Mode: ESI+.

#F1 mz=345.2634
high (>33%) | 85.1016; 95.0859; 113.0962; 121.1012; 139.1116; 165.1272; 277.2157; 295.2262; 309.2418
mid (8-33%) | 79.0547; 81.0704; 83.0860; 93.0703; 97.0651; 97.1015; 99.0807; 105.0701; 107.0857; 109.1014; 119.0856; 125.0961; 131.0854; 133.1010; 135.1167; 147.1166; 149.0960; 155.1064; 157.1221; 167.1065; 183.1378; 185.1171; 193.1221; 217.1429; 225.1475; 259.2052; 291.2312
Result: Composition C19H37O5+; not identified further. Class: Fatty Acyls. Eluted at 641 s.
Peak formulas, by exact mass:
79.0547: C6H7+
81.0704: C6H9+
83.0860: C6H11+
85.1016: C6H13+
93.0703: C7H9+
95.0859: C7H11+
97.0651: C6H9O+
97.1015: C7H13+
99.0807: C6H11O+
105.0701: C8H9+
107.0857: C8H11+
109.1014: C8H13+
113.0962: C7H13O+
119.0856: C9H11+
121.1012: C9H13+
125.0961: C8H13O+
131.0854: C10H11+
133.1010: C10H13+
135.1167: C10H15+
139.1116: C9H15O+
147.1166: C11H15+
149.0960: C10H13O+
155.1064: C9H15O2+
157.1221: C9H17O2+
165.1272: C11H17O+
167.1065: C10H15O2+
183.1378: C11H19O2+
185.1171: C10H17O3+

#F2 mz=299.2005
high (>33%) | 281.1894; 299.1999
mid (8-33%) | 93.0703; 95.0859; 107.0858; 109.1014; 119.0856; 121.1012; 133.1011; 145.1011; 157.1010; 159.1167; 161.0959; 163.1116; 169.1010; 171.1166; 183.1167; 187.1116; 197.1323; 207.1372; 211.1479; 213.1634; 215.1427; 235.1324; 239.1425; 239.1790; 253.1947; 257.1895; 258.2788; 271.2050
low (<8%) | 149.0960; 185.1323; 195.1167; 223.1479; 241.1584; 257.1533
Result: Composition C20H27O2+; not identified further. Eluted at 643 s.
Peak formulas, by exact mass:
93.0703: C7H9+
95.0859: C7H11+
107.0858: C8H11+
109.1014: C8H13+
119.0856: C9H11+
121.1012: C9H13+
133.1011: C10H13+
145.1011: C11H13+
149.0960: C10H13O+
157.1010: C12H13+
159.1167: C12H15+
161.0959: C11H13O+
163.1116: C11H15O+
169.1010: C13H13+
171.1166: C13H15+
183.1167: C14H15+
185.1323: C14H17+
187.1116: C13H15O+
195.1167: C15H15+
197.1323: C15H17+
211.1479: C16H19+
213.1634: C16H21+
215.1427: C15H19O+
223.1479: C17H19+
241.1584: C17H21O+
253.1947: C19H25+
257.1533: C17H21O2+
299.1999: precursor

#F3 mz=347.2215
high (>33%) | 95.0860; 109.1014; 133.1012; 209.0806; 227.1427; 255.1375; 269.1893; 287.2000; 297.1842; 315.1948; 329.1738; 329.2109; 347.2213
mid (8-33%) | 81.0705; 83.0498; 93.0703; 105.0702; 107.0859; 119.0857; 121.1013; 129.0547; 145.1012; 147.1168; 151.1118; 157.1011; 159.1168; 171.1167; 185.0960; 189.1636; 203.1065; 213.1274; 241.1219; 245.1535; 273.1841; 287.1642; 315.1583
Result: Composition C21H31O4+; not identified further. Eluted at 642 s.
Peak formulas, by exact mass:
81.0705: C6H9+
83.0498: C5H7O+
93.0703: C7H9+
95.0860: C7H11+
105.0702: C8H9+
107.0859: C8H11+
109.1014: C8H13+
119.0857: C9H11+
121.1013: C9H13+
129.0547: C6H9O3+
133.1012: C10H13+
145.1012: C11H13+
147.1168: C11H15+
151.1118: C10H15O+
157.1011: C12H13+
159.1168: C12H15+
171.1167: C13H15+
185.0960: C13H13O+
189.1636: C14H21+
203.1065: C13H15O2+
209.0806: C11H13O4+
213.1274: C15H17O+
227.1427: C16H19O+
245.1535: C16H21O2+
287.1642: C18H23O3+
329.2109: C21H29O3+
347.2213: precursor

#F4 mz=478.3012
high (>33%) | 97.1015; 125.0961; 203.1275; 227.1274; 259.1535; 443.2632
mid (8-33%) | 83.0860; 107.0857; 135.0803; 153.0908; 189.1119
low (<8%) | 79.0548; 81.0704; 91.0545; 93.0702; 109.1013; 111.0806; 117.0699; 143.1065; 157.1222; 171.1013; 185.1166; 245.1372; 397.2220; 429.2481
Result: Composition C23H44NO9+; not identified further. Eluted at 639 s.
Peak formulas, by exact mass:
83.0860: C6H11+
97.1015: C7H13+
107.0857: C8H11+
125.0961: C8H13O+
135.0803: C9H11O+
153.0908: C9H13O2+
157.1222: C9H17O2+
171.1013: C9H15O3+
189.1119: C9H17O4+
203.1275: C10H19O4+
227.1274: C12H19O4+
429.2481: C22H37O8+

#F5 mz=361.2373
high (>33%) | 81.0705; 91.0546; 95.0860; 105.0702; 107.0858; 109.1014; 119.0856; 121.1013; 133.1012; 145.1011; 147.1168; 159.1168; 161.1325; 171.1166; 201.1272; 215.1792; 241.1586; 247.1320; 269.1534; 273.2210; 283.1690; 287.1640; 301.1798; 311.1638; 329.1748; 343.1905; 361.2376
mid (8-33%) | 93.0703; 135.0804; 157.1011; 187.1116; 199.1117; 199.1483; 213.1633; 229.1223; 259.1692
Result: Ion C22H33O4+, likely [M+H]+ of C22H32O4; structure open. Eluted at 634 s.
Peak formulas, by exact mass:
81.0705: C6H9+
91.0546: C7H7+
93.0703: C7H9+
95.0860: C7H11+
105.0702: C8H9+
107.0858: C8H11+
109.1014: C8H13+
119.0856: C9H11+
121.1013: C9H13+
133.1012: C10H13+
135.0804: C9H11O+
145.1011: C11H13+
147.1168: C11H15+
157.1011: C12H13+
159.1168: C12H15+
161.1325: C12H17+
171.1166: C13H15+
187.1116: C13H15O+
199.1117: C14H15O+
199.1483: C15H19+
201.1272: C14H17O+
213.1633: C16H21+
215.1792: C16H23+
229.1223: C15H17O2+
241.1586: C17H21O+
259.1692: C17H23O2+
273.2210: C19H29O+
283.1690: C19H23O2+
287.1640: C18H23O3+
301.1798: C19H25O3+
361.2376: precursor

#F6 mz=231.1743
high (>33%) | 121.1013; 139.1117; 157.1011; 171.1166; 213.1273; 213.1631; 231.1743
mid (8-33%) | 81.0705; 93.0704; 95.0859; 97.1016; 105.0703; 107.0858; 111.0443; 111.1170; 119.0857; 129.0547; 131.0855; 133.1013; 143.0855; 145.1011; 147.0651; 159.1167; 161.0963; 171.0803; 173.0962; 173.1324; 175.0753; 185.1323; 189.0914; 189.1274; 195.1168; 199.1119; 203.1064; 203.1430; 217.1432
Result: Composition C16H23O+; not identified further. Eluted at 631 s.
Peak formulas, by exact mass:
81.0705: C6H9+
93.0704: C7H9+
95.0859: C7H11+
97.1016: C7H13+
105.0703: C8H9+
107.0858: C8H11+
111.1170: C8H15+
119.0857: C9H11+
121.1013: C9H13+
131.0855: C10H11+
133.1013: C10H13+
139.1117: C9H15O+
143.0855: C11H11+
145.1011: C11H13+
157.1011: C12H13+
159.1167: C12H15+
161.0963: C11H13O+
171.1166: C13H15+
173.0962: C12H13O+
173.1324: C13H17+
185.1323: C14H17+
189.1274: C13H17O+
203.1430: C14H19O+
231.1743: precursor

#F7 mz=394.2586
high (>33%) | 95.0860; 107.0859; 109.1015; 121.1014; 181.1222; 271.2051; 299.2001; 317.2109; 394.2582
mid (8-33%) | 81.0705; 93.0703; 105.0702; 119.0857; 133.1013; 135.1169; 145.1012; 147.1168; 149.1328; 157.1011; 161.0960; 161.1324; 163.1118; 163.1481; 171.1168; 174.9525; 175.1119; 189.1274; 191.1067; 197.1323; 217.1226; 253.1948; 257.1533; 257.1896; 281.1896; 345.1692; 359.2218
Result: Ion C22H36NO5+, likely [M+NH4]+ of C22H32O5; structure open. Eluted at 638 s.
Peak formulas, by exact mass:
81.0705: C6H9+
93.0703: C7H9+
95.0860: C7H11+
105.0702: C8H9+
107.0859: C8H11+
109.1015: C8H13+
119.0857: C9H11+
121.1014: C9H13+
133.1013: C10H13+
135.1169: C10H15+
145.1012: C11H13+
147.1168: C11H15+
149.1328: C11H17+
157.1011: C12H13+
161.0960: C11H13O+
161.1324: C12H17+
163.1118: C11H15O+
163.1481: C12H19+
171.1168: C13H15+
175.1119: C12H15O+
181.1222: C11H17O2+
189.1274: C13H17O+
191.1067: C12H15O2+
197.1323: C15H17+
217.1226: C14H17O2+
253.1948: C19H25+
257.1896: C18H25O+
317.2109: C20H29O3+
359.2218: C22H31O4+
394.2582: precursor

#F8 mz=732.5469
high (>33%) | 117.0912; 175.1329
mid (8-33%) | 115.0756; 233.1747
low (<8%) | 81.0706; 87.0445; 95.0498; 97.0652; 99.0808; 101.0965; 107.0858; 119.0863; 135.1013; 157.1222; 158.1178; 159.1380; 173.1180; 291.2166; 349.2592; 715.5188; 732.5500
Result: Likely PPG (12), CC(O)COC(C)COC(C)COC(C)COC(C)COC(C)COC(C)COC(C)COC(C)COC(C)COC(C)COC(C)CO (C36H74O13, [M+NH4]+). Class: Organooxygen compounds. Eluted at 629 s.
Peak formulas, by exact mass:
99.0808: C6H11O+
101.0965: C6H13O+
115.0756: C6H11O2+
117.0912: C6H13O2+
175.1329: C9H19O3+
233.1747: C12H25O4+
291.2166: C15H31O5+
732.5500: precursor
Candidates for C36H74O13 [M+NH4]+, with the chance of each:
PPG (12), CC(O)COC(C)COC(C)COC(C)COC(C)COC(C)COC(C)COC(C)COC(C)COC(C)COC(C)COC(C)CO 0.89
none of these 0.11

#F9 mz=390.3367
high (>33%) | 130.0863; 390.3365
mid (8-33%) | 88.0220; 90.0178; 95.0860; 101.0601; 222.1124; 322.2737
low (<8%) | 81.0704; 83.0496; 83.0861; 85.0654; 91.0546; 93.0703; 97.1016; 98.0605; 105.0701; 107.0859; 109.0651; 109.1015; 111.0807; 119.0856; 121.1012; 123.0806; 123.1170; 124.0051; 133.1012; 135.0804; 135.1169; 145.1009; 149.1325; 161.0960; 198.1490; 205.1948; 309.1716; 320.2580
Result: Ion C25H44NO2+, likely [M+H]+ of C25H43NO2; structure open. Eluted at 633 s.
Peak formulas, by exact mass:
81.0704: C6H9+
83.0496: C5H7O+
83.0861: C6H11+
85.0654: C5H9O+
91.0546: C7H7+
93.0703: C7H9+
95.0860: C7H11+
97.1016: C7H13+
98.0605: C5H8NO+
101.0601: C5H9O2+
105.0701: C8H9+
107.0859: C8H11+
109.0651: C7H9O+
109.1015: C8H13+
111.0807: C7H11O+
119.0856: C9H11+
121.1012: C9H13+
123.0806: C8H11O+
123.1170: C9H15+
130.0863: C6H12NO2+
133.1012: C10H13+
135.0804: C9H11O+
135.1169: C10H15+
145.1009: C11H13+
149.1325: C11H17+
161.0960: C11H13O+
198.1490: C11H20NO2+
205.1948: C15H25+
390.3365: precursor

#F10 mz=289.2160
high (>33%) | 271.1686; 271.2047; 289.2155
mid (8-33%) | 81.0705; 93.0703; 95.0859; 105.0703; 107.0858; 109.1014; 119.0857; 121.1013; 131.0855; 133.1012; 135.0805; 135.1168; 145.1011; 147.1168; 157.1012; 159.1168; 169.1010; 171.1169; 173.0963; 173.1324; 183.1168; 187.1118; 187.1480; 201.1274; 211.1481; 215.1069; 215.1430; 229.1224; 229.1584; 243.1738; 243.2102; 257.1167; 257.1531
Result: Composition C19H29O2+; not identified further. Eluted at 638 s.
Peak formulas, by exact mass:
81.0705: C6H9+
93.0703: C7H9+
95.0859: C7H11+
105.0703: C8H9+
107.0858: C8H11+
109.1014: C8H13+
119.0857: C9H11+
121.1013: C9H13+
131.0855: C10H11+
133.1012: C10H13+
135.0805: C9H11O+
135.1168: C10H15+
145.1011: C11H13+
147.1168: C11H15+
157.1012: C12H13+
159.1168: C12H15+
171.1169: C13H15+
173.0963: C12H13O+
173.1324: C13H17+
187.1118: C13H15O+
187.1480: C14H19+
201.1274: C14H17O+
211.1481: C16H19+
215.1430: C15H19O+
229.1584: C16H21O+
289.2155: precursor

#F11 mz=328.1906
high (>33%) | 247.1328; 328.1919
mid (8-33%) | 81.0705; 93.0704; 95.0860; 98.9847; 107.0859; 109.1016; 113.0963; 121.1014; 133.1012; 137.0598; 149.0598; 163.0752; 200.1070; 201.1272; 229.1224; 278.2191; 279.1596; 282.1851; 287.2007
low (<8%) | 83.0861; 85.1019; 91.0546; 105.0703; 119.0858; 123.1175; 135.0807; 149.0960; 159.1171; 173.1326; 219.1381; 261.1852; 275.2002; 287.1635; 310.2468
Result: Tentative composition C20H26NO3+. Eluted at 630 s.
Peak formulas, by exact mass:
81.0705: C6H9+
83.0861: C6H11+
85.1019: C6H13+
91.0546: C7H7+
93.0704: C7H9+
95.0860: C7H11+
105.0703: C8H9+
107.0859: C8H11+
109.1016: C8H13+
113.0963: C7H13O+
119.0858: C9H11+
121.1014: C9H13+
123.1175: C9H15+
133.1012: C10H13+
135.0807: C9H11O+
137.0598: C8H9O2+
149.0598: C9H9O2+
149.0960: C10H13O+
159.1171: C12H15+
163.0752: C10H11O2+
173.1326: C13H17+
200.1070: C13H14NO+
201.1272: C14H17O+
219.1381: C14H19O2+
229.1224: C15H17O2+
247.1328: C15H19O3+
261.1852: C17H25O2+
282.1851: C19H24NO+
328.1919: precursor

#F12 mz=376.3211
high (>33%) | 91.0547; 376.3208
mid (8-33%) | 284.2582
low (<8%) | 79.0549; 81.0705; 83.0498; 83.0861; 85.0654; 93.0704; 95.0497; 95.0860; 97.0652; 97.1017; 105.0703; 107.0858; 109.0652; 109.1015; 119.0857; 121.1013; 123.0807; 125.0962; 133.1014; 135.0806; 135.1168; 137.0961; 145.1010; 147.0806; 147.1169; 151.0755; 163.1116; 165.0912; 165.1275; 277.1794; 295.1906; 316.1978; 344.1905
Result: Ion C24H42NO2+, likely [M]+ of C24H42NO2; structure open. Eluted at 627 s.
Peak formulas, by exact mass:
79.0549: C6H7+
81.0705: C6H9+
83.0498: C5H7O+
83.0861: C6H11+
85.0654: C5H9O+
91.0547: C7H7+
93.0704: C7H9+
95.0497: C6H7O+
95.0860: C7H11+
97.0652: C6H9O+
97.1017: C7H13+
105.0703: C8H9+
107.0858: C8H11+
109.0652: C7H9O+
109.1015: C8H13+
119.0857: C9H11+
121.1013: C9H13+
123.0807: C8H11O+
125.0962: C8H13O+
133.1014: C10H13+
135.0806: C9H11O+
135.1168: C10H15+
137.0961: C9H13O+
145.1010: C11H13+
147.0806: C10H11O+
147.1169: C11H15+
151.0755: C9H11O2+
163.1116: C11H15O+
165.0912: C10H13O2+
165.1275: C11H17O+
284.2582: C17H34NO2+
376.3208: precursor

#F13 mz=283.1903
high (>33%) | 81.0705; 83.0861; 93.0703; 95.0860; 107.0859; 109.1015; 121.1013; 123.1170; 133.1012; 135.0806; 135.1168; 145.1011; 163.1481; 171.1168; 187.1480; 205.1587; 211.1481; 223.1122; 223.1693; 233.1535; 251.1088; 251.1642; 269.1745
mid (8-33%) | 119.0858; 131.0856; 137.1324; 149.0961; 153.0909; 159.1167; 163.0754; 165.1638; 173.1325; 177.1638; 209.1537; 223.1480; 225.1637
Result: Ion C16H27O4+, likely [M+H]+ of C16H26O4; structure open. Eluted at 644 s.
Peak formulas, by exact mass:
81.0705: C6H9+
83.0861: C6H11+
93.0703: C7H9+
95.0860: C7H11+
107.0859: C8H11+
109.1015: C8H13+
119.0858: C9H11+
121.1013: C9H13+
123.1170: C9H15+
131.0856: C10H11+
133.1012: C10H13+
135.0806: C9H11O+
135.1168: C10H15+
137.1324: C10H17+
145.1011: C11H13+
149.0961: C10H13O+
153.0909: C9H13O2+
163.1481: C12H19+
165.1638: C12H21+
171.1168: C13H15+
173.1325: C13H17+
177.1638: C13H21+
187.1480: C14H19+
205.1587: C14H21O+
209.1537: C13H21O2+
211.1481: C16H19+
223.1693: C14H23O2+
233.1535: C15H21O2+
251.1642: C15H23O3+
269.1745: C15H25O4+

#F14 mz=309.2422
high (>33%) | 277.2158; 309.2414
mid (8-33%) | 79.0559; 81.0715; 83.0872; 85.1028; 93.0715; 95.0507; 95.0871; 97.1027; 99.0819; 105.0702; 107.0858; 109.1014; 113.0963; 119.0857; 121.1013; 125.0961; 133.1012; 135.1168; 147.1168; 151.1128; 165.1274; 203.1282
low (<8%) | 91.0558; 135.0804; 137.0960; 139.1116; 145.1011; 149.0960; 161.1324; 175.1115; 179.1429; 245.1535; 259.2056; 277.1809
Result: Composition C19H33O3+; not identified further. Eluted at 641 s.

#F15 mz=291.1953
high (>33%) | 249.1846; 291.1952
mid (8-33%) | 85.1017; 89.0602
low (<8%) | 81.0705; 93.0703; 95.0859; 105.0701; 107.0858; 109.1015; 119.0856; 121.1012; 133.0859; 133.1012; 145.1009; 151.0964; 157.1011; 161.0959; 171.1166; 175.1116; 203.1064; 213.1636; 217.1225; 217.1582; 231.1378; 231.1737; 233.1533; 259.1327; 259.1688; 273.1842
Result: Ion C18H27O3+, likely [M+H]+ of C18H26O3; structure open. Eluted at 644 s.
Peak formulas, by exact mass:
85.1017: C6H13+
249.1846: C16H25O2+
291.1952: precursor

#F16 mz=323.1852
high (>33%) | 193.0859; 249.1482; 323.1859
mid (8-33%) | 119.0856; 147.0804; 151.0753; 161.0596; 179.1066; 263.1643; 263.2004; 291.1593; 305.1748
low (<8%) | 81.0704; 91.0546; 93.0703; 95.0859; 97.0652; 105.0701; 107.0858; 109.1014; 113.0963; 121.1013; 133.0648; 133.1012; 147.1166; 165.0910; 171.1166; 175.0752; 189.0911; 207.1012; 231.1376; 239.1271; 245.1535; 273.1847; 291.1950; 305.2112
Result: Ion C18H27O5+, likely [M+H]+ of C18H26O5; structure open. Eluted at 643 s.
Peak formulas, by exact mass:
81.0704: C6H9+
91.0546: C7H7+
93.0703: C7H9+
95.0859: C7H11+
97.0652: C6H9O+
105.0701: C8H9+
107.0858: C8H11+
109.1014: C8H13+
113.0963: C7H13O+
119.0856: C9H11+
121.1013: C9H13+
133.0648: C9H9O+
133.1012: C10H13+
147.0804: C10H11O+
147.1166: C11H15+
151.0753: C9H11O2+
161.0596: C10H9O2+
165.0910: C10H13O2+
171.1166: C13H15+
175.0752: C11H11O2+
179.1066: C11H15O2+
189.0911: C12H13O2+
193.0859: C11H13O3+
207.1012: C12H15O3+
231.1376: C15H19O2+
245.1535: C16H21O2+
249.1482: C15H21O3+
263.1643: C16H23O3+
291.1593: C17H23O4+
305.1748: C18H25O4+
323.1859: precursor

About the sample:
Species named by the depositors: Microbiota
Instrument: Q Exactive
Method: Q Exactive
Material: coral reef dissolved organic matter
Project: 190325 TX CU18 MCSMAC MeOH H20 FA
Accession: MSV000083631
